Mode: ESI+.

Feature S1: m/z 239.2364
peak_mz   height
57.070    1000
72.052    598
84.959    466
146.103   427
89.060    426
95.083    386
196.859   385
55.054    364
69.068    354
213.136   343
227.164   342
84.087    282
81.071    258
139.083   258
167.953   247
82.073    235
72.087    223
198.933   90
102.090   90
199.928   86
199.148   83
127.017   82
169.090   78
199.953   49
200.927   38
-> Best ion formula, uncertain: C16H31O+. Much of the strong signal is not assigned to this ion. RT 1.8 min.

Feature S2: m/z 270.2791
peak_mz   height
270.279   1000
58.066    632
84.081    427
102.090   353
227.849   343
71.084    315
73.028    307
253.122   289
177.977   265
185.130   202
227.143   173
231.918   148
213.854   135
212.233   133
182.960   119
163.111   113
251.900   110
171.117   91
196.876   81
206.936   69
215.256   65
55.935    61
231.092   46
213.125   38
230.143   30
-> Best ion formula, uncertain: C17H36NO+. Much of the strong signal is not assigned to this ion. RT 1.8 min.

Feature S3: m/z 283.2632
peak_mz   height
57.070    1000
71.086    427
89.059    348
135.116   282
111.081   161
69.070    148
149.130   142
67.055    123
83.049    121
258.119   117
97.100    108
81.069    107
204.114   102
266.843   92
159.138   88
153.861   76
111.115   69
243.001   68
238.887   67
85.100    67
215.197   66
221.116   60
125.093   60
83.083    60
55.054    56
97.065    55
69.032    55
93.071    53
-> Tentatively the lipid FA 18:1 (C18H34O2, [M+H]+). RT 1.7 min.
Annotated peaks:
159.138 = C9H19O2+ loss of C9H16
135.116 = C10H15+ loss of C8H20O2
111.081 = C7H11O+ loss of C11H24O
97.065 = C6H9O+ loss of C12H26O
83.049 = C5H7O+
81.069 = C6H9+
71.086 = C5H11+
69.070 = C5H9+
67.055 = C5H7+
57.070 = C4H9+
55.054 = C4H7+

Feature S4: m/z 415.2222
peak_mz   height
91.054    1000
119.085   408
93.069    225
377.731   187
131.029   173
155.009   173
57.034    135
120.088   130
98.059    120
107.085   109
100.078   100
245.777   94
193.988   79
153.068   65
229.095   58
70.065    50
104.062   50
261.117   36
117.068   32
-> Fragments with one fitting formula: 119.085 C9H11+, 107.085 C8H11+, 91.054 C7H7+, 57.034 C3H5O+. RT 2.0 min.

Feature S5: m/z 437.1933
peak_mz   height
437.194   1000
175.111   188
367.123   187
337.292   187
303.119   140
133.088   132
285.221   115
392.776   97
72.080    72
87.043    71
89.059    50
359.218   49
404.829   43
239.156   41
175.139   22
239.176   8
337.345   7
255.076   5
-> Best ion formula, uncertain: C24H30NaO6+. A better scan would help confirm this. RT 2.5 min.

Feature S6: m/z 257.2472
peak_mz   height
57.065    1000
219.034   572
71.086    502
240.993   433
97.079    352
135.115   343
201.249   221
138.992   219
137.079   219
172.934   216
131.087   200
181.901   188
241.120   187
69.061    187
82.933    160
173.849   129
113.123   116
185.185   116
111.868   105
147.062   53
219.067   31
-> Best ion formula, uncertain: C16H33O2+. Much of the strong signal is not assigned to this ion. RT 1.8 min.

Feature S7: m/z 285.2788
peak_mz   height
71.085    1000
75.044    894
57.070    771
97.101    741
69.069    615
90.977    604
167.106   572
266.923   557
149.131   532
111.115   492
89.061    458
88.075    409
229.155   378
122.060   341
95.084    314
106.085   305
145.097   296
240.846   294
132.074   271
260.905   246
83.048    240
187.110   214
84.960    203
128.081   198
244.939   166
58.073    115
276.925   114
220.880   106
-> The ion is C18H37O2+. Much of the strong signal is not assigned to this ion. RT 2.0 min.

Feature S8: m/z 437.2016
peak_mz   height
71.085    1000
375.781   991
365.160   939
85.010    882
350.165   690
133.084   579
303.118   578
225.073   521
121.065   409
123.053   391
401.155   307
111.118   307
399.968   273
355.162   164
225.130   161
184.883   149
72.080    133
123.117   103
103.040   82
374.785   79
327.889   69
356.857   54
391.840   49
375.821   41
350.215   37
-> Fragments with one fitting formula: 123.117 C9H15+, 121.065 C8H9O+, 72.080 C4H10N+, 71.085 C5H11+. RT 2.0 min.

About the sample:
Acquired on: 6545 Q-TOF LC/MS
Sample: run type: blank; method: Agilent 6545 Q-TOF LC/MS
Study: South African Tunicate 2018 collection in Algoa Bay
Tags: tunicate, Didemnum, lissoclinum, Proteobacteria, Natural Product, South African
